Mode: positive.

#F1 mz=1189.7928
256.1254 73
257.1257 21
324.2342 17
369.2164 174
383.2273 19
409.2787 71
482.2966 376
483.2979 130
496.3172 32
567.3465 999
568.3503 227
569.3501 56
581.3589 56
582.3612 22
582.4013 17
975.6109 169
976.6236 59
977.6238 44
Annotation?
Tentative composition C59H105N12O13+. Much of the strong signal is not assigned to this ion. Elutes at 382 s.

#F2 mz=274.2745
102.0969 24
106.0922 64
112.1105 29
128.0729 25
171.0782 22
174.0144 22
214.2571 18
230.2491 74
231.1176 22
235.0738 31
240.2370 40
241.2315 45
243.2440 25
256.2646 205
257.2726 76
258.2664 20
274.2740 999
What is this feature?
Ion C16H36NO2+, likely [M+H]+ of C16H35NO2; structure open. (p = 0.72). Elutes at 297 s.
Peak formulas, by exact mass: 274.2740 C16H36NO2+ precursor; 256.2646 C16H34NO+ (H2O lost); 230.2491 C14H32NO+ (C2H4O lost); 112.1105 C7H14N+ (C9H22O2 lost)

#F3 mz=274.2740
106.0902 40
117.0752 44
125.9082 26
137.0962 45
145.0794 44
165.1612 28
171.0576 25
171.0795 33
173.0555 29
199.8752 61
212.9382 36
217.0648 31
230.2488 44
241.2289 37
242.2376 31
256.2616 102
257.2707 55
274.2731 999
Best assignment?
Ion C16H36NO2+, likely [M+H]+ of C16H35NO2; structure open. Elutes at 296 s.

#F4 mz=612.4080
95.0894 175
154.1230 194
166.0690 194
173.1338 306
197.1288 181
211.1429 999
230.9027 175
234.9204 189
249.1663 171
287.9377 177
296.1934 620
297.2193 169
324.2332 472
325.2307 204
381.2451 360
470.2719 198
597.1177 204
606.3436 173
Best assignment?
Tentative composition C29H54N7O7+. A better scan would help confirm this. (p = 0.86). Elutes at 364 s.
Peak formulas, by exact mass: 470.2719 C20H36N7O6+ (C9H18O lost); 381.2451 C14H33N6O6+; 325.2307 C14H33N2O6+; 296.1934 C10H26N5O5+; 249.1663 C8H21N6O3+; 211.1429 C11H19N2O2+; 197.1288 C10H17N2O2+; 154.1230 C9H16NO+

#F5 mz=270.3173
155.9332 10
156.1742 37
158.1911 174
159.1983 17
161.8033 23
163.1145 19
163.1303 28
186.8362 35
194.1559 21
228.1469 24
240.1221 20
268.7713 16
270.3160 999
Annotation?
Composition C18H40N+; not identified further. A better scan would help confirm this. (p = 0.95). Elutes at 347 s.
Peak formulas, by exact mass: 270.3160 C18H40N+ precursor; 158.1911 C10H24N+ (C8H16 lost); 156.1742 C10H22N+ (C8H18 lost)

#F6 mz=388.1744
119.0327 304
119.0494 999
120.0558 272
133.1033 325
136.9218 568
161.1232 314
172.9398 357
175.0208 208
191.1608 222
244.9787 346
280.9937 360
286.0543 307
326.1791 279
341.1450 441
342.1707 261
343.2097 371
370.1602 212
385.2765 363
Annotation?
Tentative composition C21H26NO6+. Elutes at 330 s.

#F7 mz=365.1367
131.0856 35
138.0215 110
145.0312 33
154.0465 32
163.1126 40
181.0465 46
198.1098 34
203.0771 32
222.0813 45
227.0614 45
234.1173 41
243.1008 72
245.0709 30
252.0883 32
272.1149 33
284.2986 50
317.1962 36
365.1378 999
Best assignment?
Composition C20H22NaO5+; not identified further. This ion alone may not settle the call. Elutes at 377 s.

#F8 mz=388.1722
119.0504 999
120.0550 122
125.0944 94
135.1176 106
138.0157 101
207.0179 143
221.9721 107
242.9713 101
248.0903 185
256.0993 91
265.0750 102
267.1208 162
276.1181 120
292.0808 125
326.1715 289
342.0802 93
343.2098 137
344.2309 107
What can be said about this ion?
Tentative composition C21H26NO6+. A better scan would help confirm this. Elutes at 328 s.

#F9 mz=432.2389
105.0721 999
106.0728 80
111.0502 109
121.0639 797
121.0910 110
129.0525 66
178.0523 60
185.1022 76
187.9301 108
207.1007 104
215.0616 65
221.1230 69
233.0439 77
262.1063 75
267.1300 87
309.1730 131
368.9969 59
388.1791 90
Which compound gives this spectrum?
Composition C24H34NO6+; not identified further. A better scan would help confirm this. Much of the strong signal is not assigned to this ion. Elutes at 301 s.

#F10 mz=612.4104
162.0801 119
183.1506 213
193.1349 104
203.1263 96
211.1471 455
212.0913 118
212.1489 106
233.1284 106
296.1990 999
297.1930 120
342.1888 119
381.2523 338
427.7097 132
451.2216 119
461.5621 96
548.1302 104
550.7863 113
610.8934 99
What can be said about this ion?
Tentative composition C29H54N7O7+. A better scan would help confirm this. (p = 0.82). Elutes at 365 s.
Peak formulas, by exact mass: 296.1990 C20H26NO+; 233.1284 C13H17N2O2+; 211.1471 C16H19+

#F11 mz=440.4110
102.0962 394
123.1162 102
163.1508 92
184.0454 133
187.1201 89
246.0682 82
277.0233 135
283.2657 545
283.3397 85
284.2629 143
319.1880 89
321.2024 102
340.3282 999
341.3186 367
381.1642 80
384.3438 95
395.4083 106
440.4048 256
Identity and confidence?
Composition C27H54NO3+; not identified further. A better scan would help confirm this. Much of the strong signal is not assigned to this ion. Elutes at 406 s.

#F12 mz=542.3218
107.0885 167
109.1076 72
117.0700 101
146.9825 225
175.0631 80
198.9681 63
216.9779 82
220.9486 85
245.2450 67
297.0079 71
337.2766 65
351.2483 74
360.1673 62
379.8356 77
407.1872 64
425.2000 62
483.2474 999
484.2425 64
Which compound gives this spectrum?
Tentative composition C28H49NO7P+. Likely class: Glycerophospholipids. (p = 0.86). Elutes at 352 s.
Peak formulas, by exact mass: 484.2425 C24H39NO7P+ (C4H10 lost); 483.2474 C25H40O7P+ (C3H9N lost); 245.2450 C15H33O2+; 146.9825 C4H4O4P+; 117.0700 C9H9+

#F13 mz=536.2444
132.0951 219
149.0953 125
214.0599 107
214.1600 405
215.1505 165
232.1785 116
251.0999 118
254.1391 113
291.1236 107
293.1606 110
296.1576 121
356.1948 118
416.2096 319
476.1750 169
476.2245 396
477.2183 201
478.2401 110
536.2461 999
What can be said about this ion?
Precursor loses C2H4O2 to 476.2245. Elutes at 318 s.

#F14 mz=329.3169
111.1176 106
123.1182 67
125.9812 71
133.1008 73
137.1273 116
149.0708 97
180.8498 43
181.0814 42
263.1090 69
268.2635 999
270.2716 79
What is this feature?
Tentative composition C19H41N2O2+. A better scan would help confirm this. (p = 0.79). Elutes at 341 s.
Ranked candidates for C19H40N2O2 [M+H]+: N,N-dimethyl-3-(tetradecanoylamino)propan-1-amine oxide, CCCCCCCCCCCCCC(=O)NCCC[N+](C)(C)[O-]: 13%; none of these: 87%
Peak formulas, by exact mass: 268.2635 C17H34NO+ (C2H7NO lost); 133.1008 C10H13+ (C9H28N2O2 lost); 111.1176 C8H15+

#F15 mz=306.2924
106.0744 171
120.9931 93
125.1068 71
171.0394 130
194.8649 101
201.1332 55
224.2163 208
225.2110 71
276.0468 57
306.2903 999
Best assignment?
Tentative composition C19H36N3+. A better scan would help confirm this. Elutes at 331 s.

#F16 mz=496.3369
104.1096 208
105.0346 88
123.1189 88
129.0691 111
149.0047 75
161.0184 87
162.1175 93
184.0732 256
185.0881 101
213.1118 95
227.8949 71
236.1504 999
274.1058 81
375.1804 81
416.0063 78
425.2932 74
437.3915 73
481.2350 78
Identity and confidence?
Tentative composition C24H51NO7P+. Elutes at 364 s.

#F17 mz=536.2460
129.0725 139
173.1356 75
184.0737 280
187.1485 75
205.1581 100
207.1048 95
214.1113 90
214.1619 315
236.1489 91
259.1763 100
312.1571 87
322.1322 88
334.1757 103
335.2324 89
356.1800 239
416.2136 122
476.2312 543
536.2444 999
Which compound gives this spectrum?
Precursor loses C6H12O6 to 356.1800. Elutes at 316 s.

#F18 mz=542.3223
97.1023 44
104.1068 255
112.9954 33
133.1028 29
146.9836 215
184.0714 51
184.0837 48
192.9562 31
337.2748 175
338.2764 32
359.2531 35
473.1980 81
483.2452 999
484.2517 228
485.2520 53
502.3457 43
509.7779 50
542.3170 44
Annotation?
Ion C26H50NNaO7P+, likely [M+Na]+ of C26H50NO7P; structure open. Likely class: Glycerophospholipids. (p = 0.95). Elutes at 351 s.
Peak formulas, by exact mass: 542.3170 C26H50NNaO7P+ precursor; 483.2452 C23H41NaO7P+ (C3H9N lost); 337.2748 C21H37O3+; 146.9836 C4H4O4P+; 104.1068 C5H14NO+; 97.1023 C7H13+

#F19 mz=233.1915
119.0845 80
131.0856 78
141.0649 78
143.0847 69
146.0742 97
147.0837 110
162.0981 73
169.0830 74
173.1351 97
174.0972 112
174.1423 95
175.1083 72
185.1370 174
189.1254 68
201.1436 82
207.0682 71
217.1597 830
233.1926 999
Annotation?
Low-mass fragments fit 131.0856 C10H11+. Ranked ion formulas (unconfirmed): C16H25O+, score 0.16. Elutes at 399 s.

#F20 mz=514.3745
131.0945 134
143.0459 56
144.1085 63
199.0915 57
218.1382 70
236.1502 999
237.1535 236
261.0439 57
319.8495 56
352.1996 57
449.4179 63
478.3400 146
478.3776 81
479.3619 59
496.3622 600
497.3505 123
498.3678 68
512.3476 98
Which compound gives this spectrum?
Tentative composition C28H52NO7+. A better scan would help confirm this. (p = 0.74). Elutes at 311 s.
Peak formulas, by exact mass: 496.3622 C28H50NO6+ (H2O lost); 236.1502 C10H22NO5+; 218.1382 C10H20NO4+

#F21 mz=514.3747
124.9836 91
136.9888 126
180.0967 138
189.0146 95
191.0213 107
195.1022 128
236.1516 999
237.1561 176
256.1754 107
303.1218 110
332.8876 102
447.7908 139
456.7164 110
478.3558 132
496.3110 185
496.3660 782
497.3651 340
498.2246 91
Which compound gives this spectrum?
Tentative composition C28H52NO7+. Elutes at 309 s.

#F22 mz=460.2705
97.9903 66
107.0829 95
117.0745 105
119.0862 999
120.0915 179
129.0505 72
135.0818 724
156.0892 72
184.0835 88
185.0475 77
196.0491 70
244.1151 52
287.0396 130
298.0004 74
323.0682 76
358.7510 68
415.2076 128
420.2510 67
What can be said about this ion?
Composition C26H38NO6+; not identified further. A better scan would help confirm this. Elutes at 326 s.

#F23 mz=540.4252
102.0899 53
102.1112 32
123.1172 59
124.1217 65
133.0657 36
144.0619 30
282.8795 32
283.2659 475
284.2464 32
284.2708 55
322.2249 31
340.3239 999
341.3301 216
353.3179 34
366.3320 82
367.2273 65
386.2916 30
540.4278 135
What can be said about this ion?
Tentative composition C31H58NO6+. A better scan would help confirm this. Elutes at 413 s.

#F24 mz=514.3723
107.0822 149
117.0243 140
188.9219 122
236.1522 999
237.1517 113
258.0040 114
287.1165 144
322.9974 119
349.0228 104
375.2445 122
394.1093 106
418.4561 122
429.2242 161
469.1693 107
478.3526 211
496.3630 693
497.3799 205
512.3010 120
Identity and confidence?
Tentative composition C28H52NO7+. Much of the strong signal is not assigned to this ion. Elutes at 310 s.

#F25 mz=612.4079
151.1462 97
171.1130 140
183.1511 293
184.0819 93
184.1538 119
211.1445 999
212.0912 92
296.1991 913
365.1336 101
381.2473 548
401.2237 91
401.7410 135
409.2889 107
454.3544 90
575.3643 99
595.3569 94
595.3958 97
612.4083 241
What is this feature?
Tentative composition C29H54N7O7+. A better scan would help confirm this. (p = 0.88). Elutes at 380 s.
Peak formulas, by exact mass: 612.4083 C29H54N7O7+ precursor; 296.1991 C20H26NO+; 211.1445 C11H19N2O2+; 171.1130 C8H15N2O2+

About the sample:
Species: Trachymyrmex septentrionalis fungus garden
Acquired on: maXis
Study design: Fungus gardens of the ant Trachymyrmex septentrionalis were extracted and profiled by LC-MS/MS for metabolomics. Samples are numbered fungus garden extracts with no explicit treatment groups, alongside methanol blanks and standard mixes.
Sample metadata: extract: DCM:MeOH 2:1; method: C18 UHPLC, maXis Q-TOF ESI; material: fungus garden
Study: 20180213 NSF FGA metadata MassIVE
Keywords: Fungus-growing Ants, Trachymyrmex septentrionalis
